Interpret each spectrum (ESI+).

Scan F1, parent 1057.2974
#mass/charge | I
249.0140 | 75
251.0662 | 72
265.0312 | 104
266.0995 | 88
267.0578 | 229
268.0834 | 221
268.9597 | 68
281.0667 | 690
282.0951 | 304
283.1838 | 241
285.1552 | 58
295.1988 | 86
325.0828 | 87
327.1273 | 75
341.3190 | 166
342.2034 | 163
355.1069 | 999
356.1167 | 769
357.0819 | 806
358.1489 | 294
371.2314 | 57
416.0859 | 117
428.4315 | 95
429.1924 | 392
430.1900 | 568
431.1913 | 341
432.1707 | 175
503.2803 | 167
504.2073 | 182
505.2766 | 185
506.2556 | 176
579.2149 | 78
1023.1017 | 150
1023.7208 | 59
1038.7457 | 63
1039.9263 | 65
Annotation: Likely siloxane background ion. A better scan would help confirm this. (p = 0.93). Retention time: 1519 s.

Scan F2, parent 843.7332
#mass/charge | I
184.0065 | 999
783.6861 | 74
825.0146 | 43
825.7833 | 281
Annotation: Ion formula probably C49H100N2O6P+. A better scan would help confirm this. Retention time: 1522 s.

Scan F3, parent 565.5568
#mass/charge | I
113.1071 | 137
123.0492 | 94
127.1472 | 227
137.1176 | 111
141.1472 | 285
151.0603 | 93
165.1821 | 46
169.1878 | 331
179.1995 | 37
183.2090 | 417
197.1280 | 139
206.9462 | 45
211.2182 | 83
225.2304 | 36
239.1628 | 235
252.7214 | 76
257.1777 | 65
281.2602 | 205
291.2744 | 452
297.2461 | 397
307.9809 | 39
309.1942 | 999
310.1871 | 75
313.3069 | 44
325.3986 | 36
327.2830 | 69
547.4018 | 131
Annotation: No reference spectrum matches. No confident formula. Fragments with one fitting formula: 151.0603 C5H11O5+, 113.1071 C6H13N2+. Retention time: 1523 s.

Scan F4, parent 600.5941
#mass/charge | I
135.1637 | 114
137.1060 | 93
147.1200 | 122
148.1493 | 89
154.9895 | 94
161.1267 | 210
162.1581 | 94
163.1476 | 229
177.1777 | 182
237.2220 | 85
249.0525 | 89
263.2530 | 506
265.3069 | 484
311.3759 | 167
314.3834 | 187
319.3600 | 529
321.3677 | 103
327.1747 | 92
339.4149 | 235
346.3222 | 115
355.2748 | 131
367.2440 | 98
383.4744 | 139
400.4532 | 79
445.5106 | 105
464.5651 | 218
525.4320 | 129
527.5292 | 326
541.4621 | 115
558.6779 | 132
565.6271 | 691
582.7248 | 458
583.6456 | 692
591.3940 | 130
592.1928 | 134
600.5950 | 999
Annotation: Ion formula probably C37H78NO4+. A better scan would help confirm this. Some main peaks are unassigned, so the spectrum may be mixed. Retention time: 1523 s.

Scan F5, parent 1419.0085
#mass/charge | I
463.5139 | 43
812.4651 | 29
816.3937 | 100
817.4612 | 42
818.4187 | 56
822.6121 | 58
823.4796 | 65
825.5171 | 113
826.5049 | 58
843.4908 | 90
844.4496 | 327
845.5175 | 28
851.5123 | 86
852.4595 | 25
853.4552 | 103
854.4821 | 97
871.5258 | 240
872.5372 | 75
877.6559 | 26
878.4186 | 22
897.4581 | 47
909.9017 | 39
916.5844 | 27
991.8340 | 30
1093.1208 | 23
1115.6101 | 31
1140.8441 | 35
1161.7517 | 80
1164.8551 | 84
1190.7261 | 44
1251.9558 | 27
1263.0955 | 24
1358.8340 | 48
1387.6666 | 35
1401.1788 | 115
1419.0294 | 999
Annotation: Ion formula probably C77H146NO17P2+. A better scan would help confirm this. Retention time: 1526 s.

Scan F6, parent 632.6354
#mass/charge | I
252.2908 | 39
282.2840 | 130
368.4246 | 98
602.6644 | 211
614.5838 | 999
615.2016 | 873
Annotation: Ion formula C42H82NO2+; adduct and structure open. A better scan would help confirm this. Some main peaks are unassigned, so the spectrum may be mixed. Retention time: 1527 s.

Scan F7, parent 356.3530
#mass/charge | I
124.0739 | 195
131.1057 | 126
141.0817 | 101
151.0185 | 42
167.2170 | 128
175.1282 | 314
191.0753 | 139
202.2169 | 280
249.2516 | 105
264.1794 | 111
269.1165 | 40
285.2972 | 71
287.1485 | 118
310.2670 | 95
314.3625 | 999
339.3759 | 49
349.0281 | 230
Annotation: Ion formula C22H46NO2+; adduct and structure open. Some main peaks are unassigned, so the spectrum may be mixed. Retention time: 1528 s.

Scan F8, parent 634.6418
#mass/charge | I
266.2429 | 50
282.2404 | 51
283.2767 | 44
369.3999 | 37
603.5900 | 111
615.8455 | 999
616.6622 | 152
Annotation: Ion formula probably C42H82NO2+. What was isolated is the M+2 isotope of that ion. Retention time: 1530 s.

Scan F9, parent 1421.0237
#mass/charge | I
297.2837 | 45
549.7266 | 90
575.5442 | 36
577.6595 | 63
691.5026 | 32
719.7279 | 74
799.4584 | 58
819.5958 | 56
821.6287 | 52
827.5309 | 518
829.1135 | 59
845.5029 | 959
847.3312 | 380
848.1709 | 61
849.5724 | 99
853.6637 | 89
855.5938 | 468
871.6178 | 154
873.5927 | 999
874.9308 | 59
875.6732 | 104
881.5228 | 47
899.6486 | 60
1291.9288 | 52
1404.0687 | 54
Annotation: Ion formula probably C77H148NO17P2+. A better scan would help confirm this. Some main peaks are unassigned, so the spectrum may be mixed. Retention time: 1532 s.

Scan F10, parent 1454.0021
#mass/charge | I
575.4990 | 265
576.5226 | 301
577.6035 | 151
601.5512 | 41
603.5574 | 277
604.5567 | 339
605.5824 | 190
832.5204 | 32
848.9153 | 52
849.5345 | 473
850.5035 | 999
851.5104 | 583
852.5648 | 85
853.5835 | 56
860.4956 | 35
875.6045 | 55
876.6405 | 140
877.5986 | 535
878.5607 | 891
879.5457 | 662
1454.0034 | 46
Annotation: Ion formula probably C79H146NaO17P2+. What was isolated is the M+2 isotope of that ion. Retention time: 1535 s.

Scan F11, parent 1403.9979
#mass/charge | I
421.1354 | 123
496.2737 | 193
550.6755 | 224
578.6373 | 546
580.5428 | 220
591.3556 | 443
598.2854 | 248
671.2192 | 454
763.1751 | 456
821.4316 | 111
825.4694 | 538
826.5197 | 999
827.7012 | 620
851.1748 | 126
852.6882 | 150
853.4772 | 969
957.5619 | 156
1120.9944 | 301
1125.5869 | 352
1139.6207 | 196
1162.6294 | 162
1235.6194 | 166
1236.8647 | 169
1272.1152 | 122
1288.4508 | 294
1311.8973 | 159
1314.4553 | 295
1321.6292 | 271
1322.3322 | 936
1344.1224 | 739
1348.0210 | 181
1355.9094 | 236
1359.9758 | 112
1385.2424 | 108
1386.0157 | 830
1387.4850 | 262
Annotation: Ion formula probably C77H145O17P2+. This ion alone may not settle the call. Retention time: 1536 s.

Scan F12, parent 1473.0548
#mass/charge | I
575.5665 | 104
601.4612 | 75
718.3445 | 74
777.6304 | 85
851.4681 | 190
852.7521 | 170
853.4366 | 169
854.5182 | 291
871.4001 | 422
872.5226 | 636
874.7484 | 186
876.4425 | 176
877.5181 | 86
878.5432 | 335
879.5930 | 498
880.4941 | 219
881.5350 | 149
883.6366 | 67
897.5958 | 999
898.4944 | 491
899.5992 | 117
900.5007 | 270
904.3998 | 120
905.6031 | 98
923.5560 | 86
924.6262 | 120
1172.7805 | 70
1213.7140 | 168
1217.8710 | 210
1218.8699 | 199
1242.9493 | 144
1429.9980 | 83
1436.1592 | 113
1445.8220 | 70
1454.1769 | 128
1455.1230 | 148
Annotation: Ion formula probably C81H152NO17P2+. Some main peaks are unassigned, so the spectrum may be mixed. Retention time: 1538 s.

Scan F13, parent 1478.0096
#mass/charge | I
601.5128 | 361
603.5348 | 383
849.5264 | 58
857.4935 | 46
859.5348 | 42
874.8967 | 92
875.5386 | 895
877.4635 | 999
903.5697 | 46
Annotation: Ion formula probably C81H148NaO17P2+. A better scan would help confirm this. Some main peaks are unassigned, so the spectrum may be mixed. Retention time: 1538 s.

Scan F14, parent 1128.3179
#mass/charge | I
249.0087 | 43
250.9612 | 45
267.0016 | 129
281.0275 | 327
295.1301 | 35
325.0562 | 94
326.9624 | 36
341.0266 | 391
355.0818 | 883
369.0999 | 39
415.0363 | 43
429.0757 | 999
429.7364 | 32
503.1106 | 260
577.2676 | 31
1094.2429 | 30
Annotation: Likely siloxane background ion. A better scan would help confirm this. (p = 0.93). Retention time: 1539 s.

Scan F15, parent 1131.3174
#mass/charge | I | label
251.0397 | 50 | C8H11O9+
267.1290 | 235 | 
268.0668 | 107 | 
270.1879 | 46 | 
281.0842 | 372 | C8H18NaO9+
282.1198 | 123 | 
282.9946 | 238 | C7H7O12+
324.9113 | 134 | 
327.0598 | 97 | 
328.0399 | 56 | 
341.0229 | 361 | 
342.0094 | 252 | 
343.0069 | 174 | C14H8NaO9+
344.2016 | 90 | 
355.0795 | 999 | C17H16NaO7+
356.0510 | 444 | C16H13NaO8+•
357.0462 | 398 | C14H13O11+
358.0561 | 175 | 
360.7971 | 51 | 
369.1508 | 96 | 
371.2013 | 63 | C26H27O2+
415.1163 | 52 | C23H20NaO6+
416.4354 | 64 | 
428.3654 | 63 | 
429.1161 | 834 | C20H22NaO9+
430.0840 | 713 | 
431.1066 | 704 | 
432.0969 | 225 | C26H17NaO5+•
503.1616 | 115 | 
504.1884 | 194 | C40H24+•
505.0799 | 179 | C17H22NaO16+
506.1227 | 62 | 
579.1440 | 90 | 
652.1326 | 49 | 
890.2725 | 54 | 
1097.5116 | 43 | 
Annotation: Ion formula probably C50H60NaO28+. (p = 0.59). Retention time: 1541 s.

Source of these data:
Organism or sample type: Homo sapiens
MS platform: LTQ Orbitrap Velos
Preparation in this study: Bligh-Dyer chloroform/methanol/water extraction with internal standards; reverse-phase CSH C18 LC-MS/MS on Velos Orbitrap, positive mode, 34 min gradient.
Time: 48 h
Material: cells
Treatment: viral protein orf9b plasmid
Strain: HEK293T
Data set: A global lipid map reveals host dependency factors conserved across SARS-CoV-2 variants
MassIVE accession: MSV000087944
